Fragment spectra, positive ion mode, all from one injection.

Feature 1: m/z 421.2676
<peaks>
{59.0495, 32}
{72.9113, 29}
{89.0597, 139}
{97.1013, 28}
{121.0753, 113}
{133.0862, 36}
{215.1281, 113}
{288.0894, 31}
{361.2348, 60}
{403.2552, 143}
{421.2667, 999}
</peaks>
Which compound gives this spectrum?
Candidate ion formulas, none certain: C21H38N2NaO5+ 0.22. Low-mass fragments fit 133.0862 C6H13O3+, 121.0753 C7H9N2+, 97.1013 C7H13+, 89.0597 C4H9O2+, 59.0495 C3H7O+. Possible markers: 133.0862 (polyethylene glycol unit), 89.0597 (polyethylene glycol unit). Eluted at 255 s.

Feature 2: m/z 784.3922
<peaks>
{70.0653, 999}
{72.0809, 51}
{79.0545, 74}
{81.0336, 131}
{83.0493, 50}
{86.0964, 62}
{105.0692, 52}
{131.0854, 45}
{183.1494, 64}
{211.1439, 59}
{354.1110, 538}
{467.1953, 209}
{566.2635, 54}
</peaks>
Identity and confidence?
Low-mass fragments fit 105.0692 C8H9+, 86.0964 C5H12N+, 83.0493 C5H7O+, 81.0336 C5H5O+, 79.0545 C6H7+, 72.0809 C4H10N+, 70.0653 C4H8N+. Possible markers: 70.0653 (proline immonium). Eluted at 258 s.

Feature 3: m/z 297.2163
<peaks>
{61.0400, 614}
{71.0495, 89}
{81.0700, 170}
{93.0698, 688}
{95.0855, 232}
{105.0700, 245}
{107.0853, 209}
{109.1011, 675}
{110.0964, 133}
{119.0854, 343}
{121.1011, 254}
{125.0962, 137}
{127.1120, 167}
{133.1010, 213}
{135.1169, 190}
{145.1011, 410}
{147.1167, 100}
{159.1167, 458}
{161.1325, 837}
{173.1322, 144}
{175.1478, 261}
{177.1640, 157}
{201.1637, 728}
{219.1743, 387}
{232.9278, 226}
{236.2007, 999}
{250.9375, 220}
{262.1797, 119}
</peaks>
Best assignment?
Candidate ion formulas, none certain: C16H29N2O3+ 0.86. Top candidate: [M+H]+ of C16H28N2O3. Under C16H29N2O3+: main product ions: 262.1797 C16H24NO2+, 236.2007 C15H26NO+, 219.1743 C15H23O+, 201.1637 C15H21+, 177.1640 C13H21+, 175.1478 C13H19+, 173.1322 C13H17+, 161.1325 C12H17+, 159.1167 C12H15+, 147.1167 C11H15+, 145.1011 C11H13+, 135.1169 C10H15+, 133.1010 C10H13+, 127.1120 C8H15O+, 125.0962 C8H13O+, 121.1011 C9H13+, 119.0854 C9H11+, 110.0964 C7H12N+, 109.1011 C8H13+, 107.0853 C8H11+, 105.0700 C8H9+, 95.0855 C7H11+, 93.0698 C7H9+, 81.0700 C6H9+, 71.0495 C4H7O+. Losses from the precursor: H2O + NH3 to 262.1797. Eluted at 259 s.

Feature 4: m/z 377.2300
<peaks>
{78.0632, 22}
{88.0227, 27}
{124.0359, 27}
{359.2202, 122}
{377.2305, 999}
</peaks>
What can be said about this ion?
Tentative composition C20H34NaO5+. Confidence 0.83. Eluted at 267 s.
Peak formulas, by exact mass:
  359.2202 C20H32NaO4+ (H2O lost)
  377.2305 precursor

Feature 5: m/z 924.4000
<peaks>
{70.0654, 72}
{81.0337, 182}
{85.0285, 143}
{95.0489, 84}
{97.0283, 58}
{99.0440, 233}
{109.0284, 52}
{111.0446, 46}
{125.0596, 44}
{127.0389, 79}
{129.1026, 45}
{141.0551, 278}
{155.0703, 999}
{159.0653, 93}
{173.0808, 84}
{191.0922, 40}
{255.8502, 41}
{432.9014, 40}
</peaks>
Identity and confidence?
Low-mass fragments fit 155.0703 C8H11O3+, 141.0551 C7H9O3+, 127.0389 C6H7O3+, 109.0284 C6H5O2+, 99.0440 C5H7O2+, 97.0283 C5H5O2+, 85.0285 C4H5O2+, 81.0337 C5H5O+, 70.0654 C4H8N+. Eluted at 267 s.

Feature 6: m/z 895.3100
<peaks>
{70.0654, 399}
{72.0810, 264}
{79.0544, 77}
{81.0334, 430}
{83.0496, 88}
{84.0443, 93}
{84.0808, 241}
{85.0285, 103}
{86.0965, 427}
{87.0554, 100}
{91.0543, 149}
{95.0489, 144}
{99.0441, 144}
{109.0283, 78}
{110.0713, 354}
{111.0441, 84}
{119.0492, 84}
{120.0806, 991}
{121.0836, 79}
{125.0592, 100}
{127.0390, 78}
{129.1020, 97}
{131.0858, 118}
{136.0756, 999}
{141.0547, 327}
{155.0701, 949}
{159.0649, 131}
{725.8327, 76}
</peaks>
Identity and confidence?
Low-mass fragments fit 141.0547 C7H9O3+, 131.0858 C10H11+, 127.0390 C6H7O3+, 120.0806 C8H10N+, 111.0441 C6H7O2+, 110.0713 C5H8N3+, 99.0441 C5H7O2+, 91.0543 C7H7+, 87.0554 C3H7N2O+, 86.0965 C5H12N+, 85.0285 C4H5O2+, 84.0808 C5H10N+, 84.0443 C4H6NO+, 83.0496 C5H7O+, 81.0334 C5H5O+, 79.0544 C6H7+, 72.0810 C4H10N+, 70.0654 C4H8N+. Possible markers: 120.0806 (phenylalanine immonium), 110.0713 (histidine immonium), 86.0965 (leucine or isoleucine immonium). Eluted at 272 s.

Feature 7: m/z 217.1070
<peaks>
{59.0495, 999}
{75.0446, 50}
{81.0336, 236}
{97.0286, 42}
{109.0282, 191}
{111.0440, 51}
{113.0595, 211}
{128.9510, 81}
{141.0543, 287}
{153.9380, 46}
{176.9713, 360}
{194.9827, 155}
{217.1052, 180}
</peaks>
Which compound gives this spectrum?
Tentative composition C10H17O5+. Confidence 0.64. Eluted at 275 s.
Peak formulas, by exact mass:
  59.0495 C3H7O+
  75.0446 C3H7O2+
  81.0336 C5H5O+
  97.0286 C5H5O2+
  109.0282 C6H5O2+
  111.0440 C6H7O2+
  113.0595 C6H9O2+
  141.0543 C7H9O3+ (C3H8O2 lost)
  217.1052 precursor
Chance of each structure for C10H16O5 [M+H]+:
  COC1OC2(CC2O)C2OC(C)(C)OC12: 0.25
  COC1C(C2CO2)OC2OC(C)(C)OC21: 0.06
  something else: 0.69

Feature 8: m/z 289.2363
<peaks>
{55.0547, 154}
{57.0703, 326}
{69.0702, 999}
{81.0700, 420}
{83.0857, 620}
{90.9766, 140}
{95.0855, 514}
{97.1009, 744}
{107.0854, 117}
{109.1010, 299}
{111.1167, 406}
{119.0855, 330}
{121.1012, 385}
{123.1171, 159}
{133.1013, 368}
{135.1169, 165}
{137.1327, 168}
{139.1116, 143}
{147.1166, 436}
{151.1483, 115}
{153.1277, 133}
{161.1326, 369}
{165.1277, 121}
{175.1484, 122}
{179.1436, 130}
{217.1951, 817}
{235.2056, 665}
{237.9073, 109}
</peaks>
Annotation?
C16H33O4+; most likely C16H32O4 as [M+H]+. No structure assigned. Confidence 0.99. Eluted at 278 s.
Peak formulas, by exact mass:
  55.0547 C4H7+
  57.0703 C4H9+
  69.0702 C5H9+
  81.0700 C6H9+
  83.0857 C6H11+
  95.0855 C7H11+
  97.1009 C7H13+
  107.0854 C8H11+
  109.1010 C8H13+
  111.1167 C8H15+
  119.0855 C9H11+
  121.1012 C9H13+
  123.1171 C9H15+
  133.1013 C10H13+
  135.1169 C10H15+
  137.1327 C10H17+
  139.1116 C9H15O+
  147.1166 C11H15+
  151.1483 C11H19+
  153.1277 C10H17O+
  175.1484 C13H19+
  217.1951 C16H25+ (H8O4 lost)
  235.2056 C16H27O+ (3 H2O lost)
Chance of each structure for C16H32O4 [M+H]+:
  10,16-dihydroxyhexadecanoic acid, O=C(O)CCCCCCCCC(O)CCCCCCO: 0.13
  9,16-dihydroxy-palmitic acid, O=C(O)CCCCCCCC(O)CCCCCCCO: 0.05
  11,16-dihydroxyhexadecanoic acid, O=C(O)CCCCCCCCCC(O)CCCCCO: 0.03
  something else: 0.79

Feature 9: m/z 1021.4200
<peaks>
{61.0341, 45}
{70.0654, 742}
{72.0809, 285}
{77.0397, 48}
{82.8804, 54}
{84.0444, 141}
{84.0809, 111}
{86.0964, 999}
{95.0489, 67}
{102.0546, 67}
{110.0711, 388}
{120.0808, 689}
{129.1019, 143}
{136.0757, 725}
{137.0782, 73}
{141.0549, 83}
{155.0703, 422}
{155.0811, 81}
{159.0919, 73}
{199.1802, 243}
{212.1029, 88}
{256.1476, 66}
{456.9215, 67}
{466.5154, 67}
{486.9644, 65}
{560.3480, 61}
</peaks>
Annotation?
Low-mass fragments fit 159.0919 C10H11N2+, 155.0703 C8H11O3+, 141.0549 C7H9O3+, 136.0757 C8H10NO+, 120.0808 C8H10N+, 110.0711 C5H8N3+, 102.0546 C4H8NO2+, 86.0964 C5H12N+, 84.0809 C5H10N+, 84.0444 C4H6NO+, 72.0809 C4H10N+, 70.0654 C4H8N+. Possible markers: 136.0757 (tyrosine immonium), 120.0808 (phenylalanine immonium), 110.0711 (histidine immonium). Eluted at 281 s.

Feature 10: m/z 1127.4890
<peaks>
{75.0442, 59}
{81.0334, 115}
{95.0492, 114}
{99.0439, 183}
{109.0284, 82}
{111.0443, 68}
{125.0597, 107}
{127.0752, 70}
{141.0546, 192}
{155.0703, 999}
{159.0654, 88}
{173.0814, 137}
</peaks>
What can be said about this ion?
[M+H]+ of C54H78O25; a weak lead is Demethyl chromomycin A4, COC(C(=O)C(O)C(C)O)C1Cc2cc3cc(OC4CC(OC5CC(O)C(OC)C(C)O5)C(OC(C)=O)C(C)O4)c(C)c(O)c3c(O)c2C(=O)C1OC1CC(OC2CC(OC3CC(C)(O)C(O)C(C)O3)C(O)C(C)O2)C(O)CO1 or something close to it. Confidence 0.51. Eluted at 287 s.
Peak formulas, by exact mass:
  75.0442 C3H7O2+
  81.0334 C5H5O+
  95.0492 C6H7O+
  99.0439 C5H7O2+
  109.0284 C6H5O2+
  111.0443 C6H7O2+
  125.0597 C7H9O2+
  127.0752 C7H11O2+
  141.0546 C7H9O3+
  155.0703 C8H11O3+
  159.0654 C7H11O4+
  173.0814 C8H13O4+

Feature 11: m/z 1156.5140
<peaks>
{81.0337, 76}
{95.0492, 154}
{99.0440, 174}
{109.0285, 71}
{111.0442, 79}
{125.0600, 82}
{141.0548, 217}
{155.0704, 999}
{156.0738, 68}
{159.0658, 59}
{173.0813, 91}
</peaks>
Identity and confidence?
Low-mass fragments fit 155.0704 C8H11O3+, 141.0548 C7H9O3+, 125.0600 C7H9O2+, 111.0442 C6H7O2+, 109.0285 C6H5O2+, 99.0440 C5H7O2+, 95.0492 C6H7O+, 81.0337 C5H5O+. Eluted at 301 s.

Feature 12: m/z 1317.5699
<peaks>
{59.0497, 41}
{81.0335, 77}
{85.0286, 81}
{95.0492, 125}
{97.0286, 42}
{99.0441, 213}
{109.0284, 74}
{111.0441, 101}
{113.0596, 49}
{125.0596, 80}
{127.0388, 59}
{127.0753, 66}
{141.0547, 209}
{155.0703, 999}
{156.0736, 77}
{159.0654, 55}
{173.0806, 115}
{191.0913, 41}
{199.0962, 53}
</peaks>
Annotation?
Low-mass fragments fit 155.0703 C8H11O3+, 141.0547 C7H9O3+, 127.0753 C7H11O2+, 125.0596 C7H9O2+, 111.0441 C6H7O2+, 109.0284 C6H5O2+, 99.0441 C5H7O2+, 95.0492 C6H7O+, 85.0286 C4H5O2+, 81.0335 C5H5O+. Eluted at 303 s.

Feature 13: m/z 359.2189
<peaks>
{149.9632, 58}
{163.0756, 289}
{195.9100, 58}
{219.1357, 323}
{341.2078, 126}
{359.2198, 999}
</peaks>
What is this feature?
Tentative composition C20H32NaO4+. Confidence 0.68. Eluted at 303 s.
Peak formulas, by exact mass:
  163.0756 C10H11O2+
  219.1357 C12H20NaO2+
  341.2078 C20H30NaO3+ (H2O lost)
  359.2198 precursor

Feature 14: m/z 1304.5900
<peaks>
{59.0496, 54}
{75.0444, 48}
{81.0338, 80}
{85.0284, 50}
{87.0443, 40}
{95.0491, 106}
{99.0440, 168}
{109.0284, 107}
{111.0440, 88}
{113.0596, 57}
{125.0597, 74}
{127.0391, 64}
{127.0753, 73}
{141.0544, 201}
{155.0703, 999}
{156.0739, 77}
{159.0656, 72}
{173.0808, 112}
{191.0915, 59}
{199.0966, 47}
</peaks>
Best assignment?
Low-mass fragments fit 155.0703 C8H11O3+, 127.0753 C7H11O2+, 127.0391 C6H7O3+, 125.0597 C7H9O2+, 111.0440 C6H7O2+, 109.0284 C6H5O2+, 95.0491 C6H7O+, 85.0284 C4H5O2+, 81.0338 C5H5O+, 59.0496 C3H7O+. Eluted at 304 s.

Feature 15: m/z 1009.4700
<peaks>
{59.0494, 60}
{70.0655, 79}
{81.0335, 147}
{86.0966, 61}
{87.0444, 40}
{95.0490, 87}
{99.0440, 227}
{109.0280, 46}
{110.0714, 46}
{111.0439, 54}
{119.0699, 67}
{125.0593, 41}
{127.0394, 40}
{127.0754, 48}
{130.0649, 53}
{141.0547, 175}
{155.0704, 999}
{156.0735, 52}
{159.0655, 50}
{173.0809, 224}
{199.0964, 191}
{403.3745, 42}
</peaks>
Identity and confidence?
Low-mass fragments fit 155.0704 C8H11O3+, 141.0547 C7H9O3+, 130.0649 C9H8N+, 119.0699 C5H11O3+, 99.0440 C5H7O2+, 86.0966 C5H12N+, 81.0335 C5H5O+, 70.0655 C4H8N+, 59.0494 C3H7O+. Eluted at 309 s.

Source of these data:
Organism or sample type: Homo sapiens
MS platform: Q Exactive
Preparation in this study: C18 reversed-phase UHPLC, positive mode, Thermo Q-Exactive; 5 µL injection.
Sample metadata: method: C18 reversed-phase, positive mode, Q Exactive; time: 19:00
Title: SEED - - part 1 Jan 2018
Keywords: SEED, Human
MassIVE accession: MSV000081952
